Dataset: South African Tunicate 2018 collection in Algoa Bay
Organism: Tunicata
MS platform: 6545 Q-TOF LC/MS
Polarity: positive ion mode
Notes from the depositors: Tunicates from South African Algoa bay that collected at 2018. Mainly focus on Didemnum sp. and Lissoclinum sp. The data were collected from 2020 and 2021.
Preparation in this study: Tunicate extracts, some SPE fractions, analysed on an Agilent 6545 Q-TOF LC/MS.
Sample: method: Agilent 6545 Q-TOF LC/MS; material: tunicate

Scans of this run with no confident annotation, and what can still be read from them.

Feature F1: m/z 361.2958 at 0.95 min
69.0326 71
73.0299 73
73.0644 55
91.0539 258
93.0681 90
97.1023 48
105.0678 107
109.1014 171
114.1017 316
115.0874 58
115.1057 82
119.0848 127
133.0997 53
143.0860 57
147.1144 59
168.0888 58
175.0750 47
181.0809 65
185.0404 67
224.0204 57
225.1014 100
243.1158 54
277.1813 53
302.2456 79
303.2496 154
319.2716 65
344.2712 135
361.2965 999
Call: Candidate ion formulas, none certain: C21H37N4O+, score 0.71. The first would be C21H36N4O as [M+H]+. Under C21H37N4O+: main product ions: 344.2712 C21H34N3O+, 143.0860 C11H11+, 119.0848 C9H11+, 115.0874 C5H11N2O+, 114.1017 C5H12N3+, 109.1014 C8H13+, 91.0539 C7H7+, 73.0644 C4H9O+, 69.0326 C4H5O+.

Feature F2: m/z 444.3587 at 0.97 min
51.0236 40 C4H3+
79.0546 49 C6H7+
97.0619 40
103.0400 77
119.0837 43
121.1005 55 C9H13+
123.0416 58
129.0338 39 C9H5O+
129.1399 62
133.0860 81
136.0743 42
139.0340 39
147.1171 40 C11H15+
149.0965 41 C10H13O+
155.1159 46
199.0606 40
205.1702 49 C13H21N2+
206.1535 688 C13H20NO+
207.1577 100
208.1689 115 C13H22NO+
221.1458 44
222.1852 104 C14H24NO+
263.9993 39
277.2265 54 C17H29N2O+ (C10H17NO lost)
296.2680 113 C17H34N3O+ (C10H12O lost)
426.3440 46
427.3284 38
444.3582 999 precursor
Call: Tentative composition C27H46N3O2+. Confidence 0.58.

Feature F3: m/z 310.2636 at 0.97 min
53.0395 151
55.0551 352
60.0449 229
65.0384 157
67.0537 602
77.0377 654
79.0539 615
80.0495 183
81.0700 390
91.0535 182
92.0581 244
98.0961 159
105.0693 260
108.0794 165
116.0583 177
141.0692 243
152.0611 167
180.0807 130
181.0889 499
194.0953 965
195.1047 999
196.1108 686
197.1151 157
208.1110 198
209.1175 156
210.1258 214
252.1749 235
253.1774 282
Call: By mass alone: 105.0693 C8H9+, 98.0961 C6H12N+, 91.0535 C7H7+, 81.0700 C6H9+, 80.0495 C5H6N+, 79.0539 C6H7+, 77.0377 C6H5+, 67.0537 C5H7+, 65.0384 C5H5+, 60.0449 C2H6NO+. Possible markers: 91.0535 (benzyl or tropylium).

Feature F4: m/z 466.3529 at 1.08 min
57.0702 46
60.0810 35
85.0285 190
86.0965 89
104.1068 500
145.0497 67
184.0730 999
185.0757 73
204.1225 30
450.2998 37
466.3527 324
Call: By mass alone: 104.1068 C5H14NO+, 86.0965 C5H12N+, 85.0285 C4H5O2+. Possible markers: 104.1068 (choline), 85.0285 (the acylcarnitine marker).

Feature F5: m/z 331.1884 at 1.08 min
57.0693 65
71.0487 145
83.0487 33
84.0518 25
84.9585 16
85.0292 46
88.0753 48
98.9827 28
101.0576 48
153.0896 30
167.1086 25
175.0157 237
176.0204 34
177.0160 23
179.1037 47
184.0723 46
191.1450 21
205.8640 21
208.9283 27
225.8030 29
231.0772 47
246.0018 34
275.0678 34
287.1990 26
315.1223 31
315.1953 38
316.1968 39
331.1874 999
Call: Tentative composition C18H28NaO4+. A better scan would help confirm this.

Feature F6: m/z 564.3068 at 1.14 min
55.0182 110 C3H3O+
55.0547 212 C4H7+
57.0339 366 C3H5O+
67.0540 797 C5H7+
68.0578 115
69.0696 122 C5H9+
71.0729 245
77.0384 268 C6H5+
79.0541 460 C6H7+
81.0697 334 C6H9+
82.0732 85
86.0964 999 C5H12N+
87.0990 125
91.0538 404 C7H7+
93.0696 420 C7H9+
95.0851 170 C7H11+
96.0895 49
104.1068 116 C5H14NO+
105.0700 237 C8H9+
107.0860 51 C8H11+
109.1004 131 C8H13+
117.0694 110 C9H9+
119.0846 165 C9H11+
121.0994 59
131.0853 104 C10H11+
133.1007 48 C10H13+
145.1010 77 C11H13+
146.9818 211 C2H5NaO4P+
Call: Tentatively the lipid LPC 20:5 (C28H48NO7P, [M+Na]+). Confidence 0.57.

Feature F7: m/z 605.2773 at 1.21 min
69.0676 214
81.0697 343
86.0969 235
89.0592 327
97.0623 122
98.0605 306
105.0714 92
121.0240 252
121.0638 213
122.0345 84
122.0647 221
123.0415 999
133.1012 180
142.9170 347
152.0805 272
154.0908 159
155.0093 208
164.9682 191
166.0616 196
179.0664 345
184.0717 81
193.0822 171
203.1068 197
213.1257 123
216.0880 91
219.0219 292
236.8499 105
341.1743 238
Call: By mass alone: 133.1012 C10H13+, 122.0345 C5H4N3O+, 98.0605 C5H8NO+, 89.0592 C4H9O2+, 86.0969 C5H12N+, 81.0697 C6H9+. Possible markers: 89.0592 (polyethylene glycol unit).

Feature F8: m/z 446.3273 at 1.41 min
55.0547 51 C4H7+
60.0815 233 C3H10N+
67.0545 72 C5H7+
68.0562 28
69.0694 72 C5H9+
79.0531 27
81.0706 80 C6H9+
85.0279 201 C4H5O2+
95.0851 112 C7H11+
103.0381 52 C4H7O3+
109.1023 35
111.1160 28 C8H15+
121.1014 114 C9H13+
123.1184 27
129.0703 27 C10H9+
133.1008 84 C10H13+
144.1004 50
145.1011 58 C11H13+
159.1158 28 C12H15+
161.1329 38 C12H17+
163.1482 45 C12H19+
173.1324 52 C13H17+
175.1478 79 C13H19+
184.0717 57
187.1451 44
243.2101 302 C18H27+
244.2123 63
446.3264 999 precursor
Call: Tentative composition C27H44NO4+. Confidence 0.89.
